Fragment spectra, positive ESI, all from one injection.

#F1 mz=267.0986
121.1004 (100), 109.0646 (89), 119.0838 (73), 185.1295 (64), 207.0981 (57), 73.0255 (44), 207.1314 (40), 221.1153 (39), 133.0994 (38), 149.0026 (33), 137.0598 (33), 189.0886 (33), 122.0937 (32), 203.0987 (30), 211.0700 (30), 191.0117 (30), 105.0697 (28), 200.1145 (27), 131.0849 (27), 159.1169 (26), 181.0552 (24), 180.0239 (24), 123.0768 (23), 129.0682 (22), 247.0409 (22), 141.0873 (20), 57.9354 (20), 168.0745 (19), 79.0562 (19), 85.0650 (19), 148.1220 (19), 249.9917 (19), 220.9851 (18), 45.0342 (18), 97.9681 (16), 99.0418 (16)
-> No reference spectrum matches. Formula: undetermined. Low-mass fragments fit 159.1169 C12H15+, 131.0849 C10H11+, 105.0697 C8H9+, 45.0342 C2H5O+.

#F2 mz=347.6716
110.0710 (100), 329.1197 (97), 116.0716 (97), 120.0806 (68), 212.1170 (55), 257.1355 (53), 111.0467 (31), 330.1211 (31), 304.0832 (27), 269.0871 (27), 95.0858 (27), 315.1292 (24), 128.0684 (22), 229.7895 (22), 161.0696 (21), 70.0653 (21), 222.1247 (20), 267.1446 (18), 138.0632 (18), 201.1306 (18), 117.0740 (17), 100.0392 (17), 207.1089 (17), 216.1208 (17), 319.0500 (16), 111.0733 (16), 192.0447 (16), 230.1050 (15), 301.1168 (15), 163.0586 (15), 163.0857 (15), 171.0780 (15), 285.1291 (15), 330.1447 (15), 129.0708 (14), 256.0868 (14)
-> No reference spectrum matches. Formula: undetermined. Low-mass fragments fit 129.0708 C10H9+, 120.0806 C8H10N+, 116.0716 C5H10NO2+, 100.0392 C4H6NO2+, 95.0858 C7H11+, 70.0653 C4H8N+.

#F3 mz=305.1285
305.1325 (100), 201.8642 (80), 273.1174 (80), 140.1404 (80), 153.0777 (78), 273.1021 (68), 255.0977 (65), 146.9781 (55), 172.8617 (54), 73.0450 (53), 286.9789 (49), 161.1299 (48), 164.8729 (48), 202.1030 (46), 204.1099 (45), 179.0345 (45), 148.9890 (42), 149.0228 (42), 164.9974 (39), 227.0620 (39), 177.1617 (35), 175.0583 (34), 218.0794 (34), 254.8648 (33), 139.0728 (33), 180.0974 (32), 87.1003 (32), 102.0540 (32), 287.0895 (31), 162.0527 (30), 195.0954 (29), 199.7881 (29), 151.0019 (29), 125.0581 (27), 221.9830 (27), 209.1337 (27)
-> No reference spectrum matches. Formula: undetermined. Losses from the precursor: CH4O to 273.1021. Low-mass fragments fit 102.0540 C4H8NO2+.

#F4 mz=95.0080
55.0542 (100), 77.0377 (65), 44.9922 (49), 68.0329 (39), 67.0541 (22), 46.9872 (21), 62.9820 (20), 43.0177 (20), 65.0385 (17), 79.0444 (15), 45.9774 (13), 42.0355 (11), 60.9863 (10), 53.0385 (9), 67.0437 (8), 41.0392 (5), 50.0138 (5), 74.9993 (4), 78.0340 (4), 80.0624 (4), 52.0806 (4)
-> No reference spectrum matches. Formula: undetermined. Losses from the precursor: CH4O to 62.9820.

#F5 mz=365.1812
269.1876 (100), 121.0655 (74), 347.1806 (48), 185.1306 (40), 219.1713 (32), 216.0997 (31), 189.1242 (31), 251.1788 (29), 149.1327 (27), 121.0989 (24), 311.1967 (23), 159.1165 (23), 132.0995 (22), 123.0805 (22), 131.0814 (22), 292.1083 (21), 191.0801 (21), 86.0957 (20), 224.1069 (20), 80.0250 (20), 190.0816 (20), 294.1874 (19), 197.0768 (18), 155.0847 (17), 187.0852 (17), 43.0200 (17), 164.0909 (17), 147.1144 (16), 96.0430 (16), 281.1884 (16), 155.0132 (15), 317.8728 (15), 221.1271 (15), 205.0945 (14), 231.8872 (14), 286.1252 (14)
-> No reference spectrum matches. Formula: undetermined. Low-mass fragments fit 159.1165 C12H15+, 149.1327 C11H17+, 121.0655 C8H9O+, 86.0957 C5H12N+.

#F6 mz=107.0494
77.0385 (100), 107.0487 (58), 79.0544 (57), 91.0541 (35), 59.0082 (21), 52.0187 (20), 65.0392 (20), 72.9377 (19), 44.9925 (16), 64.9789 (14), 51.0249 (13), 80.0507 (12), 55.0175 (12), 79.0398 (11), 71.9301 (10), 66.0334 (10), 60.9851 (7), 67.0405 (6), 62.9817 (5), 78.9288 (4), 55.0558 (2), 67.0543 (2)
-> Ion formula probably C7H7O+. This spectrum alone may not be enough to confirm it. Confidence 0.69.
Peak assignments: 55.0175 C3H3O+ | 65.0392 C5H5+ | 77.0385 C6H5+ | 79.0544 C6H7+ | 107.0487 C7H7O+ (precursor)

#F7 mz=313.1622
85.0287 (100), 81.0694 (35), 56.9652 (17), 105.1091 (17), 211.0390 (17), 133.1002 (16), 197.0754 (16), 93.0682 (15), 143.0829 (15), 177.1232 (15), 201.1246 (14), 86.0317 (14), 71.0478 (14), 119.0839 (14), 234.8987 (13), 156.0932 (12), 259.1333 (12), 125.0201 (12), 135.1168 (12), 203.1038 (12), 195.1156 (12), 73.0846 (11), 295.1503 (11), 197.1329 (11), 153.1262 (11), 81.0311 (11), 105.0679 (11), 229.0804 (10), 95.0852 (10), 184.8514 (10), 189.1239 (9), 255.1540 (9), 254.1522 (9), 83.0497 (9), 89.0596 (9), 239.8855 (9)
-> Ion formula probably C14H26NaO6+. Confidence 0.58.
Peak assignments: 71.0478 C4H7O+ | 81.0311 C3H6NaO+ | 81.0694 C6H9+ | 83.0497 C5H7O+ | 85.0287 C4H5O2+ | 89.0596 C4H9O2+ | 95.0852 C7H11+ | 125.0201 C4H6NaO3+ | 133.1002 C10H13+ | 135.1168 C10H15+ | 153.1262 C10H17O+ | 156.0932 C12H12+• | 189.1239 C11H18NaO+ | 295.1503 C14H24NaO5+

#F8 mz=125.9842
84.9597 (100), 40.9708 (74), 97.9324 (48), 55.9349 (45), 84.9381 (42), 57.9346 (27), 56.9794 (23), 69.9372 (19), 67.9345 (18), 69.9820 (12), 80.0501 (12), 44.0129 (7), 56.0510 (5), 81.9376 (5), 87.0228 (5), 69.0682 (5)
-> Reads as inorganic or metal-containing ion. Confidence 0.80.

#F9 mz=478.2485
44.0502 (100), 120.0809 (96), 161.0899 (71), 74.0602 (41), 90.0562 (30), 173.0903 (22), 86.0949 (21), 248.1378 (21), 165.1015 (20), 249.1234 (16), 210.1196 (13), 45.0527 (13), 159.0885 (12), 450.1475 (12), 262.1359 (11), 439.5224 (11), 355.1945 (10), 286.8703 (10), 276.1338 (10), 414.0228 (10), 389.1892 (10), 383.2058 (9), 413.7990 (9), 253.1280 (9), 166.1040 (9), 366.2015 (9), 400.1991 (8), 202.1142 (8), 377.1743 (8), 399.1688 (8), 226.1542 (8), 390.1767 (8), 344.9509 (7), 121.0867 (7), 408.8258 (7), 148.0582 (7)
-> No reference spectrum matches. Formula: undetermined. Low-mass fragments fit 120.0809 C8H10N+, 74.0602 C3H8NO+, 44.0502 C2H6N+.

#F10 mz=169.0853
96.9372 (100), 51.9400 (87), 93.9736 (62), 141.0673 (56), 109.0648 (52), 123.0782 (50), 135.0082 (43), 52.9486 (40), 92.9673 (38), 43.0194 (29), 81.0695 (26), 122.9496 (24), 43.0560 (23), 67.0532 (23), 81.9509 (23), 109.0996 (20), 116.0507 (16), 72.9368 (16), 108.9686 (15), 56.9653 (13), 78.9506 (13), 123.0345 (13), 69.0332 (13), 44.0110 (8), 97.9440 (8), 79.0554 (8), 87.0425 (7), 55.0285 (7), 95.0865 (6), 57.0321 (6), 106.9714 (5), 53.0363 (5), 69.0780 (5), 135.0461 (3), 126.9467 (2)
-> Ion formula probably C9H13O3+. Much of the strong signal is not assigned to this ion.

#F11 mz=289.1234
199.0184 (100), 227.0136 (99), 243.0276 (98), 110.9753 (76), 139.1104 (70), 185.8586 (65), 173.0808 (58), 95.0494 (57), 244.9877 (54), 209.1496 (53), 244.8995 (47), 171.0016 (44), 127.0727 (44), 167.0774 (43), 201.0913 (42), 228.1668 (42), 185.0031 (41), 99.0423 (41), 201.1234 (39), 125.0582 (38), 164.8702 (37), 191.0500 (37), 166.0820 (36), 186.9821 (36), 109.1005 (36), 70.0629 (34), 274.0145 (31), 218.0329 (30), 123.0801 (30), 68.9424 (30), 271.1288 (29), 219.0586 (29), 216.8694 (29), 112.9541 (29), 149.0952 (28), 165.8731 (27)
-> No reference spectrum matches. Formula: undetermined. Low-mass fragments fit 109.1005 C8H13+.

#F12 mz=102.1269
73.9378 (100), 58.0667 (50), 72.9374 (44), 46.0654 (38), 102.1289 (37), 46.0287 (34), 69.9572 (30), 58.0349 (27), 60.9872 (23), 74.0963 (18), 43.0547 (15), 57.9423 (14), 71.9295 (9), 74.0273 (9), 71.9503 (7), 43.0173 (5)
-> Ion formula probably C6H16N+. This spectrum alone may not be enough to confirm it. Much of the strong signal is not assigned to this ion.

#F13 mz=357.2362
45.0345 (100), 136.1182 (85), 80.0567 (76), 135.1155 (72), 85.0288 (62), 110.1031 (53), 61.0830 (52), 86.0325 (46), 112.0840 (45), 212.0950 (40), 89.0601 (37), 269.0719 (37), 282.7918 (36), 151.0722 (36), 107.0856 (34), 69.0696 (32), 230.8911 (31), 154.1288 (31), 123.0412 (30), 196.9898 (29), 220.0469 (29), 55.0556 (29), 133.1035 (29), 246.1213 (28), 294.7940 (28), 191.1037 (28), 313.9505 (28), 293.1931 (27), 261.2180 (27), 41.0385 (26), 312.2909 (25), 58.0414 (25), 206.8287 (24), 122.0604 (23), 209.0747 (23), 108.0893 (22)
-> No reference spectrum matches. Formula: undetermined. Low-mass fragments fit 122.0604 C7H8NO+, 107.0856 C8H11+, 89.0601 C4H9O2+, 85.0288 C4H5O2+, 69.0696 C5H9+, 45.0345 C2H5O+, 41.0385 C3H5+.

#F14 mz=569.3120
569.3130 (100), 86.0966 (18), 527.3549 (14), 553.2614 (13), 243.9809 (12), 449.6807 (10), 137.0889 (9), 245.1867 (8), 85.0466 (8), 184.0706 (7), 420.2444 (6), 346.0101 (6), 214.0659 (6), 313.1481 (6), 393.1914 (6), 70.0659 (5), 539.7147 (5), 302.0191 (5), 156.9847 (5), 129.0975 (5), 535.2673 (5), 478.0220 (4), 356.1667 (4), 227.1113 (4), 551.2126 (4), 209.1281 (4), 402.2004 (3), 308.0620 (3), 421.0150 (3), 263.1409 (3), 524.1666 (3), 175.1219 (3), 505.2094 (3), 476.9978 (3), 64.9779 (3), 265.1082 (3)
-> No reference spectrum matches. Formula: undetermined. Low-mass fragments fit 86.0966 C5H12N+, 70.0659 C4H8N+.

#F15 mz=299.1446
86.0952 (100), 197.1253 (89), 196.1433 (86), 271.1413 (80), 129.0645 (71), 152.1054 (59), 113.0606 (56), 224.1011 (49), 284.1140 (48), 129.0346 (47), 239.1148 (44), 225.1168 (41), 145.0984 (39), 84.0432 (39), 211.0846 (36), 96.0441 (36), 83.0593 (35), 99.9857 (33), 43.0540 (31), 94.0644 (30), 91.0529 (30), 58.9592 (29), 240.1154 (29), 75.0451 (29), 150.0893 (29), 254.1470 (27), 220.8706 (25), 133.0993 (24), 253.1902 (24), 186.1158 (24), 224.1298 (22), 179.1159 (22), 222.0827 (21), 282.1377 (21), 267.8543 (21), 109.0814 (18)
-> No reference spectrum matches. Formula: undetermined. Low-mass fragments fit 113.0606 C6H9O2+, 86.0952 C5H12N+, 75.0451 C3H7O2+, 43.0540 C3H7+.

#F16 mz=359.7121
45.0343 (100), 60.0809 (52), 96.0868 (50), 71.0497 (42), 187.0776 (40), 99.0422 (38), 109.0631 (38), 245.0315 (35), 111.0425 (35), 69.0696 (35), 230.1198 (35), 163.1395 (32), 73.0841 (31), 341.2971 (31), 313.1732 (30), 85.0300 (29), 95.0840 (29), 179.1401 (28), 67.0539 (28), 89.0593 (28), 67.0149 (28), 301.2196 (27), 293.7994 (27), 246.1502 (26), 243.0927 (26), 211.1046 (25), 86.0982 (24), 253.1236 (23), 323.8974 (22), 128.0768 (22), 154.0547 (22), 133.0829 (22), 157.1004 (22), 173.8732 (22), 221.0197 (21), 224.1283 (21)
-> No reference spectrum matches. Formula: undetermined. Low-mass fragments fit 89.0593 C4H9O2+, 71.0497 C4H7O+, 69.0696 C5H9+, 67.0539 C5H7+, 60.0809 C3H10N+, 45.0343 C2H5O+.

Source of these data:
Source: Homo sapiens
Mass spectrometer: 6545 Q-TOF LC/MS
Dataset: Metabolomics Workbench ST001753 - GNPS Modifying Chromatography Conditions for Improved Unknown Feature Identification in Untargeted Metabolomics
